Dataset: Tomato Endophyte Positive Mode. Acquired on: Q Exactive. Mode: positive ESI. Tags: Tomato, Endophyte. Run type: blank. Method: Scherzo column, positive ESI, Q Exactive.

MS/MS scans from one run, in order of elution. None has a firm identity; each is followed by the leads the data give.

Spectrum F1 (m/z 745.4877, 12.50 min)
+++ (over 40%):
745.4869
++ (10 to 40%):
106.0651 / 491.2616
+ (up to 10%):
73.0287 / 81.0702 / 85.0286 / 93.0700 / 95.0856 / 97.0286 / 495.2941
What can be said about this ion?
Small ions: 106.0651 C7H8N+, 97.0286 C5H5O2+, 95.0856 C7H11+, 93.0700 C7H9+, 85.0286 C4H5O2+, 81.0702 C6H9+, 73.0287 C3H5O2+.

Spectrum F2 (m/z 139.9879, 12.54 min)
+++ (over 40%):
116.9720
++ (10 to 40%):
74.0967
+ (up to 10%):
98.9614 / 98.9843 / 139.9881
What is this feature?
Reads as inorganic or metal-containing ion. Estimated probability 0.80.

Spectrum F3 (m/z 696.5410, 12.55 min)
+++ (over 40%):
262.2528 [C18H32N+]
++ (10 to 40%):
94.0652 [C6H8N+] / 516.4778 [C34H62NO2+]
+ (up to 10%):
81.0700 [C6H9+] / 93.0699 [C7H9+] / 95.0855 [C7H11+] / 121.1011 [C9H13+] / 250.2529 [C17H32N+] / 280.2631 [C18H34NO+] / 518.4938 [C34H64NO2+]
Identity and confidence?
Tentatively the lipid HexCer 34:3;O2 (C40H73NO8, [M+H]+). Estimated probability 0.56.
